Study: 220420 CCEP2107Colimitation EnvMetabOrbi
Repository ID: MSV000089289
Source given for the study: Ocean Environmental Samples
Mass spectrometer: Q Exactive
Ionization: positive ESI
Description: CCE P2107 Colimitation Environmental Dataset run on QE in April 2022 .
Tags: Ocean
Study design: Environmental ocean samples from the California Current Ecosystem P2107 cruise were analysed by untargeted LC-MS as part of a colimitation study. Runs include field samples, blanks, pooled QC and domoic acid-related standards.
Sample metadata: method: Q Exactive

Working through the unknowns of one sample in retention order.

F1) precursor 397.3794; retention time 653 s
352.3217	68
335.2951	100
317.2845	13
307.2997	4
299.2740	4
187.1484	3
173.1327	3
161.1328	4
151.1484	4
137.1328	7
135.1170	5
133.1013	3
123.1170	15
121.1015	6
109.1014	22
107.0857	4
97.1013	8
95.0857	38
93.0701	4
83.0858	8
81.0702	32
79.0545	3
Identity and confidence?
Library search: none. Candidate ion formulas, none certain: C24H49N2O2+ (score 0.22, explains 78%). Mass differences fit C2H7N to 352.3217. Low-mass fragments fit 137.1328 C10H17+, 135.1170 C10H15+, 123.1170 C9H15+, 121.1015 C9H13+, 109.1014 C8H13+, 97.1013 C7H13+, 95.0857 C7H11+, 83.0858 C6H11+, 81.0702 C6H9+.

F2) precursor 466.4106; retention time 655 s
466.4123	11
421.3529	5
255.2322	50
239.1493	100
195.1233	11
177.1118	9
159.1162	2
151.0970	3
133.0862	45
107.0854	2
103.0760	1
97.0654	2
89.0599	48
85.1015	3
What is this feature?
Likely formula C25H52O6 ([M+NH4]+, ion C25H56NO6+). Estimated probability 0.76.
Fragment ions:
  m/z 466.4123 C25H56NO6+ (precursor)
  m/z 421.3529 C23H49O6+ loss of C2H7N
  m/z 255.2322 C16H31O2+
  m/z 239.1493 C10H23O6+
  m/z 195.1233 C8H19O5+
Candidates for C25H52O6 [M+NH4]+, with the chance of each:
  CCCCCCCCCCCCCCCOCCOCCOCCOCCOCCO, p=46%
  other, p=54%

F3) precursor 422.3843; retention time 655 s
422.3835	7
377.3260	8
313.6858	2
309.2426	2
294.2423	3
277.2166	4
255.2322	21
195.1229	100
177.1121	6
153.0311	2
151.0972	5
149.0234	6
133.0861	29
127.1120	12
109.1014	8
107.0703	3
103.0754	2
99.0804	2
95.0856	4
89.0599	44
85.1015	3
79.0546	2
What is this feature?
[M+NH4]+ of C23H48O5; a weak lead is 2-[2-[2-(2-pentadecoxyethoxy)ethoxy]ethoxy]ethanol, CCCCCCCCCCCCCCCOCCOCCOCCOCCO or something close to it. Estimated probability 0.52.
Fragment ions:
  m/z 422.3835 C23H52NO5+ (precursor)
  m/z 377.3260 C21H45O5+ loss of C2H7N
  m/z 195.1229 C8H19O5+
  m/z 151.0972 C6H15O4+
  m/z 127.1120 C8H15O+
  m/z 109.1014 C8H13+
Candidates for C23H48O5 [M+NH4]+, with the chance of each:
  2-[2-[2-(2-pentadecoxyethoxy)ethoxy]ethoxy]ethanol, CCCCCCCCCCCCCCCOCCOCCOCCOCCO, p=52%
  CC(C)CCCC(C)CCCC(C)CCOCCOCCOCCOCCO, p=5%
  other, p=43%

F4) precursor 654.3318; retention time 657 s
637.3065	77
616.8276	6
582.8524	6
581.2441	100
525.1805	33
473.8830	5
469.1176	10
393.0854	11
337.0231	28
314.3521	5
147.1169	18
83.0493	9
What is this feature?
[M+NH4]+ of C33H50O8P2; best candidate, uncertain: CC(C)(C)c1ccc(OP2(=O)OCC3(CO2)COP(=O)(Oc2ccc(C(C)(C)C)cc2C(C)(C)C)OC3)c(C(C)(C)C)c1. Likely class: Organic phosphoric acids and derivatives. Estimated probability 0.66.
Fragment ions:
  m/z 637.3065 C33H51O8P2+ loss of NH3
  m/z 581.2441 C29H43O8P2+ loss of C4H11N
  m/z 525.1805 C25H35O8P2+
  m/z 469.1176 C21H27O8P2+
  m/z 337.0231 C11H15O8P2+
  m/z 147.1169 C11H15+
  m/z 83.0493 C5H7O+
Candidates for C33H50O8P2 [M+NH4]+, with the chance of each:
  CC(C)(C)c1ccc(OP2(=O)OCC3(CO2)COP(=O)(Oc2ccc(C(C)(C)C)cc2C(C)(C)C)OC3)c(C(C)(C)C)c1, p=66%
  other, p=34%

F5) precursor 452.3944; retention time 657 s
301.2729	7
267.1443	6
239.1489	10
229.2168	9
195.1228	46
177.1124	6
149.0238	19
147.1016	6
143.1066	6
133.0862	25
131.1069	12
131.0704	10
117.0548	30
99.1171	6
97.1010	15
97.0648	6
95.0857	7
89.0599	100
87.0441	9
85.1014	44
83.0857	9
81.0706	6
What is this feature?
[M+NH4]+ of C24H50O6; a weak lead is CCCCCCCCCCCCCCOCCOCCOCCOCCOCCO or something close to it. Likely class: Organooxygen compounds. Estimated probability 0.52.
Fragment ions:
  m/z 239.1489 C10H23O6+
  m/z 229.2168 C14H29O2+
  m/z 195.1228 C8H19O5+
  m/z 147.1016 C7H15O3+
  m/z 143.1066 C8H15O2+
  m/z 131.1069 C7H15O2+
  m/z 131.0704 C6H11O3+
  m/z 117.0548 C5H9O3+
  m/z 99.1171 C7H15+
  m/z 97.1010 C7H13+
  m/z 97.0648 C6H9O+
  m/z 95.0857 C7H11+
  m/z 87.0441 C4H7O2+
  m/z 85.1014 C6H13+
  m/z 83.0857 C6H11+
  m/z 81.0706 C6H9+
Candidates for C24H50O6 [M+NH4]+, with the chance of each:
  CCCCCCCCCCCCCCOCCOCCOCCOCCOCCO, p=27%
  other, p=73%

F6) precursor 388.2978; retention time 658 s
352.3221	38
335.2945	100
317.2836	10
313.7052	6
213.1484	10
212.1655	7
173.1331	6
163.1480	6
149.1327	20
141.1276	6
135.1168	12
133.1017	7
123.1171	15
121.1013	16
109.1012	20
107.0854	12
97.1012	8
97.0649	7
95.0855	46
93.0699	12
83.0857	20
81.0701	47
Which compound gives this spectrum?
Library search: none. Formula: undetermined. Mass differences fit HCl to 352.3221. Low-mass fragments fit 173.1331 C13H17+, 163.1480 C12H19+, 149.1327 C11H17+, 141.1276 C9H17O+, 135.1168 C10H15+, 133.1017 C10H13+, 123.1171 C9H15+, 121.1013 C9H13+, 109.1012 C8H13+, 107.0854 C8H11+, 97.1012 C7H13+, 97.0649 C6H9O+, 95.0855 C7H11+, 93.0699 C7H9+, 83.0857 C6H11+, 81.0701 C6H9+.

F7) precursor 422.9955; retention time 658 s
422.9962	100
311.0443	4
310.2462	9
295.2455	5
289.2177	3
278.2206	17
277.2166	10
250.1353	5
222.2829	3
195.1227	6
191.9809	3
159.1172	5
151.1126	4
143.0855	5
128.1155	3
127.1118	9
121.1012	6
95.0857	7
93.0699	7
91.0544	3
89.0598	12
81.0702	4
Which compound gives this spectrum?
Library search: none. Formula: undetermined. Low-mass fragments fit 159.1172 C12H15+, 143.0855 C11H11+, 127.1118 C8H15O+, 121.1012 C9H13+, 95.0857 C7H11+, 93.0699 C7H9+, 91.0544 C7H7+, 89.0598 C4H9O2+, 81.0702 C6H9+. Commonly read as 91.0544 (benzyl or tropylium), 89.0598 (polyethylene glycol unit), though other structures fit.

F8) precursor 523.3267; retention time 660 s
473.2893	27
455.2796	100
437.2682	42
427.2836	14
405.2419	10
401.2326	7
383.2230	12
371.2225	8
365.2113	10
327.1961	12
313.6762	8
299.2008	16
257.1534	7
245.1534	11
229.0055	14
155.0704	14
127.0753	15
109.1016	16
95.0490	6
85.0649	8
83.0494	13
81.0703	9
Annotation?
Likely formula C29H46O8 ([M+H]+, ion C29H47O8+). Estimated probability 0.87.
Fragment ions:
  m/z 473.2893 C28H41O6+ loss of CH6O2
  m/z 455.2796 C28H39O5+ loss of CH8O3
  m/z 437.2682 C28H37O4+ loss of CH10O4
  m/z 427.2836 C27H39O4+ loss of C2H8O4
  m/z 405.2419 C27H33O3+
  m/z 299.2008 C20H27O2+
  m/z 257.1534 C17H21O2+
  m/z 245.1534 C16H21O2+
  m/z 155.0704 C8H11O3+
  m/z 127.0753 C7H11O2+
  m/z 109.1016 C8H13+
  m/z 95.0490 C6H7O+
  m/z 85.0649 C5H9O+
  m/z 83.0494 C5H7O+
  m/z 81.0703 C6H9+

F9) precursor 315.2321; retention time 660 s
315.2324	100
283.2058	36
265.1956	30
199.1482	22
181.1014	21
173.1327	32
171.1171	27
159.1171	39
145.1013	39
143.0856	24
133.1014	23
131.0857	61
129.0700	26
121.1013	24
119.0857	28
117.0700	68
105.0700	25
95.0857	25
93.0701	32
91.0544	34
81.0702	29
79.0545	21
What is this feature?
Tentatively the lipid FA 20:5;O methyl ester (C21H32O3, [M+H-H2O]+). Estimated probability 0.84.
Fragment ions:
  m/z 315.2324 C21H31O2+ (precursor)
  m/z 283.2058 C20H27O+ loss of CH4O
  m/z 265.1956 C20H25+ loss of CH6O2
  m/z 199.1482 C15H19+
  m/z 173.1327 C13H17+
  m/z 171.1171 C13H15+
  m/z 159.1171 C12H15+
  m/z 145.1013 C11H13+
  m/z 143.0856 C11H11+
  m/z 133.1014 C10H13+
  m/z 131.0857 C10H11+
  m/z 129.0700 C10H9+
  m/z 121.1013 C9H13+
  m/z 119.0857 C9H11+
  m/z 117.0700 C9H9+
  m/z 105.0700 C8H9+
  m/z 95.0857 C7H11+
  m/z 93.0701 C7H9+
  m/z 91.0544 C7H7+
  m/z 81.0702 C6H9+
  m/z 79.0545 C6H7+

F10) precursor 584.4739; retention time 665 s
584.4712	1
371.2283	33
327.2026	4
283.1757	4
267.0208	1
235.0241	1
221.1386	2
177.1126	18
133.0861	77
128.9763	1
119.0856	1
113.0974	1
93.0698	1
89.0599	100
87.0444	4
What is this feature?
[M+NH4]+ of C30H62O9; a weak lead is CCCCCCCCCCCCCCOCCOCCOCCOCCOCCOCCOCCOCCO or something close to it. Likely class: Organooxygen compounds. Estimated probability 0.60.
Fragment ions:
  m/z 584.4712 C30H66NO9+ (precursor)
  m/z 371.2283 C16H35O9+
  m/z 283.1757 C12H27O7+
  m/z 177.1126 C8H17O4+
  m/z 133.0861 C6H13O3+
  m/z 89.0599 C4H9O2+
Candidates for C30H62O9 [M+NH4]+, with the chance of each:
  CCCCCCCCCCCCCCOCCOCCOCCOCCOCCOCCOCCOCCO, p=60%
  other, p=40%

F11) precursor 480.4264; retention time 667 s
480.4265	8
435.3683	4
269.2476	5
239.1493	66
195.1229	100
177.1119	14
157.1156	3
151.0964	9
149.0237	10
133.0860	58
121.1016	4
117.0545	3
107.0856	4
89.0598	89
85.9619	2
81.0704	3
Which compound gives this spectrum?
Ion formula probably C26H58NO6+. Estimated probability 0.50.
Fragment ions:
  m/z 480.4265 C26H58NO6+ (precursor)
  m/z 239.1493 C10H23O6+
  m/z 195.1229 C8H19O5+
  m/z 151.0964 C6H15O4+
  m/z 121.1016 C9H13+
Candidates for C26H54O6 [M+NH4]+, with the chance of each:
  2-[2-[2-[2-(2-hexadecoxyethoxy)ethoxy]ethoxy]ethoxy]ethanol, CCCCCCCCCCCCCCCCOCCOCCOCCOCCOCCO, p=10%
  other, p=90%

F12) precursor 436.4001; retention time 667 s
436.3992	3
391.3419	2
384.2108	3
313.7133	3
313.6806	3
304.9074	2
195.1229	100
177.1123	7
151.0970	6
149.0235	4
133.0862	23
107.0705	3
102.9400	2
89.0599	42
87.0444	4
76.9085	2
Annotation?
[M+NH4]+ of C24H50O5; a weak lead is 2-[2-[2-(2-hexadecoxyethoxy)ethoxy]ethoxy]ethanol, CCCCCCCCCCCCCCCCOCCOCCOCCOCCO or something close to it. Likely class: Organooxygen compounds. Estimated probability 0.52.
Fragment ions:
  m/z 436.3992 C24H54NO5+ (precursor)
  m/z 195.1229 C8H19O5+
  m/z 151.0970 C6H15O4+
Candidates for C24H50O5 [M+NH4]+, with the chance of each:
  2-[2-[2-(2-hexadecoxyethoxy)ethoxy]ethoxy]ethanol, CCCCCCCCCCCCCCCCOCCOCCOCCOCCO, p=52%
  other, p=48%

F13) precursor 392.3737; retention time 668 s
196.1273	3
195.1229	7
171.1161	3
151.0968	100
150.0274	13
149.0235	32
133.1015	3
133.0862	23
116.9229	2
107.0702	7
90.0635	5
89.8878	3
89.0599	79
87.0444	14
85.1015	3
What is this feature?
Likely 2-[2-(2-hexadecoxyethoxy)ethoxy]ethanol, CCCCCCCCCCCCCCCCOCCOCCOCCO or a close isomer (C22H46O4, [M+NH4]+). Estimated probability 0.72.
Fragment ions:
  m/z 151.0968 C6H15O4+
  m/z 107.0702 C4H11O3+
  m/z 87.0444 C4H7O2+
Candidates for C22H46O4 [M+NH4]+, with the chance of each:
  2-[2-(2-hexadecoxyethoxy)ethoxy]ethanol, CCCCCCCCCCCCCCCCOCCOCCOCCO, p=72%
  other, p=28%

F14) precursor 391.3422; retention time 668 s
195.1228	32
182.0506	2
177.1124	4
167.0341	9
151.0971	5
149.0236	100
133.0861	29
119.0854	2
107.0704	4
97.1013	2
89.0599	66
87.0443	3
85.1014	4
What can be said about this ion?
The ion is C22H47O5+. Likely class: Organooxygen compounds. Estimated probability 1.00.
Fragment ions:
  m/z 195.1228 C8H19O5+
  m/z 151.0971 C6H15O4+

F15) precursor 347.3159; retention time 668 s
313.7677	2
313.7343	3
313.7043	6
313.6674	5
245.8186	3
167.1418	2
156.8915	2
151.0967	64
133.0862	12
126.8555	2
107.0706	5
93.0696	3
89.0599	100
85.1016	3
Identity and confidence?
Likely 2-[2-(2-tetradecoxyethoxy)ethoxy]ethanol, CCCCCCCCCCCCCCOCCOCCOCCO or a close isomer (C20H42O4, [M+H]+). Likely class: Organooxygen compounds. Estimated probability 0.73.
Fragment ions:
  m/z 151.0967 C6H15O4+
  m/z 107.0706 C4H11O3+
Candidates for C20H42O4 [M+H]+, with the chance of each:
  2-[2-(2-tetradecoxyethoxy)ethoxy]ethanol, CCCCCCCCCCCCCCOCCOCCOCCO, p=73%
  other, p=27%

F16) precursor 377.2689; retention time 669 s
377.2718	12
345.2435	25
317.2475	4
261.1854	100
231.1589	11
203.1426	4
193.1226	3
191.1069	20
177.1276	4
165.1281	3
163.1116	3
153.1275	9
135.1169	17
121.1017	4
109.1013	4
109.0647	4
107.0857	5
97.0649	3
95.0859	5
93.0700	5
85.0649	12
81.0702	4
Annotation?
Likely formula C23H36O4 ([M+H]+, ion C23H37O4+). Estimated probability 0.90.
Fragment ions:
  m/z 377.2718 C23H37O4+ (precursor)
  m/z 345.2435 C22H33O3+ loss of CH4O
  m/z 261.1854 C17H25O2+
  m/z 231.1589 C12H23O4+
  m/z 203.1426 C14H19O+
  m/z 191.1069 C12H15O2+
  m/z 153.1275 C10H17O+
  m/z 135.1169 C10H15+
  m/z 109.1013 C8H13+
  m/z 107.0857 C8H11+
  m/z 95.0859 C7H11+
  m/z 93.0700 C7H9+
  m/z 85.0649 C5H9O+
  m/z 81.0702 C6H9+

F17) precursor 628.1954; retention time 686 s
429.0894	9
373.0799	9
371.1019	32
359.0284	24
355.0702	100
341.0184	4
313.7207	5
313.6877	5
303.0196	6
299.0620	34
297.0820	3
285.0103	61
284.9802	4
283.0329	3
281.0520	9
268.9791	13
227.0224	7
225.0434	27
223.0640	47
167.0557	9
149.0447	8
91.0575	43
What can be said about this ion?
Reads as siloxane background ion. Estimated probability 0.95.

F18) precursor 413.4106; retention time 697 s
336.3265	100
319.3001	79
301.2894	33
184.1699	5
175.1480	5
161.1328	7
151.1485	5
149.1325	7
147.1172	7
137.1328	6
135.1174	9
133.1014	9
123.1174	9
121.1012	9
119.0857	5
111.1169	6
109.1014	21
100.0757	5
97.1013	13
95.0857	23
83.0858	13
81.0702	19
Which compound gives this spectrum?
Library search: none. Candidate ion formulas, none certain: C25H53N2O2+ (score 0.28, explains 81%). Low-mass fragments fit 161.1328 C12H17+, 151.1485 C11H19+, 149.1325 C11H17+, 147.1172 C11H15+, 137.1328 C10H17+, 135.1174 C10H15+, 133.1014 C10H13+, 123.1174 C9H15+, 121.1012 C9H13+, 119.0857 C9H11+, 111.1169 C8H15+, 109.1014 C8H13+, 100.0757 C5H10NO+, 97.1013 C7H13+, 95.0857 C7H11+, 83.0858 C6H11+, 81.0702 C6H9+.

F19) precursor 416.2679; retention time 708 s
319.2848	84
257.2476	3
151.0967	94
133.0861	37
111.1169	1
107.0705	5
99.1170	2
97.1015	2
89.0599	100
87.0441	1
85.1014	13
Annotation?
Likely 2-[2-(2-dodecoxyethoxy)ethoxy]ethyl hydrogen sulfate, CCCCCCCCCCCCOCCOCCOCCOS(=O)(=O)O or a close isomer (C18H38O7S, [M+NH4]+). Likely class: Organic sulfuric acids and derivatives. Estimated probability 0.70.
Fragment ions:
  m/z 319.2848 C18H39O4+ loss of H3NO3S
  m/z 151.0967 C6H15O4+
  m/z 133.0861 C6H13O3+
  m/z 107.0705 C4H11O3+
  m/z 89.0599 C4H9O2+
  m/z 85.1014 C6H13+
Candidates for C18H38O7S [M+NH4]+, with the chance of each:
  2-[2-(2-dodecoxyethoxy)ethoxy]ethyl hydrogen sulfate, CCCCCCCCCCCCOCCOCCOCCOS(=O)(=O)O, p=70%
  other, p=30%

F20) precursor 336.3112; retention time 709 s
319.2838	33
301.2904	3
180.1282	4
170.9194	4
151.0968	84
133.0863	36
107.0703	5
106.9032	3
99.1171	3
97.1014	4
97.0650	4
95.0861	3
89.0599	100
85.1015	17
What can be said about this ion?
Likely Triethylene Glycol Monododecyl Ether, CCCCCCCCCCCCOCCOCCOCCO or a close isomer (C18H38O4, [M+NH4]+). Likely class: Organooxygen compounds. Estimated probability 0.72.
Fragment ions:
  m/z 319.2838 C18H39O4+ loss of NH3
  m/z 151.0968 C6H15O4+
  m/z 107.0703 C4H11O3+
  m/z 97.1014 C7H13+
  m/z 85.1015 C6H13+
Candidates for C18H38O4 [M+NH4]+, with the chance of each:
  Triethylene Glycol Monododecyl Ether, CCCCCCCCCCCCOCCOCCOCCO, p=72%
  2-[2-[2-(10-methylundecoxy)ethoxy]ethoxy]ethanol, CC(C)CCCCCCCCCOCCOCCOCCO, p=6%
  2-[2-[2-(3-methylundecoxy)ethoxy]ethoxy]ethanol, CCCCCCCCC(C)CCOCCOCCOCCO, p=5%
  2-[2-[2-(9-methylundecoxy)ethoxy]ethoxy]ethanol, CCC(C)CCCCCCCCOCCOCCOCCO, p=4%
  2-[2-[2-(5-methylundecoxy)ethoxy]ethoxy]ethanol, CCCCCCC(C)CCCCOCCOCCOCCO, p=3%
  other, p=10%

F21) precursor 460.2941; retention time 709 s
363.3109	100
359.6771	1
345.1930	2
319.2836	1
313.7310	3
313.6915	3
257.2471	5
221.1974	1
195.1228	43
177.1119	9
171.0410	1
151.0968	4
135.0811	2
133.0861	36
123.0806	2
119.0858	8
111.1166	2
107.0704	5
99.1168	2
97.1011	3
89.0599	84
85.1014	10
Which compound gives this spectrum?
Likely CCCCCCCCCCCCOCCOCCOCCOCCOS(=O)(=O)O or a close isomer (C20H42O8S, [M+NH4]+). Likely class: Organic sulfuric acids and derivatives. Estimated probability 0.75.
Fragment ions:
  m/z 363.3109 C20H43O5+ loss of H3NO3S
  m/z 257.2471 C16H33O2+
  m/z 195.1228 C8H19O5+
  m/z 177.1119 C8H17O4+
  m/z 133.0861 C6H13O3+
  m/z 119.0858 C9H11+
  m/z 107.0704 C4H11O3+
  m/z 89.0599 C4H9O2+
  m/z 85.1014 C6H13+
Candidates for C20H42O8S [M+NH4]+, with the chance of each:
  CCCCCCCCCCCCOCCOCCOCCOCCOS(=O)(=O)O, p=75%
  other, p=25%

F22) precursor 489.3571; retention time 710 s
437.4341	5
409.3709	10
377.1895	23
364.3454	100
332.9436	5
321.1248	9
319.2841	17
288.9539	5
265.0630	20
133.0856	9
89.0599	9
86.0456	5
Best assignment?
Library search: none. Formula: undetermined. Low-mass fragments fit 133.0856 C6H13O3+, 89.0599 C4H9O2+.
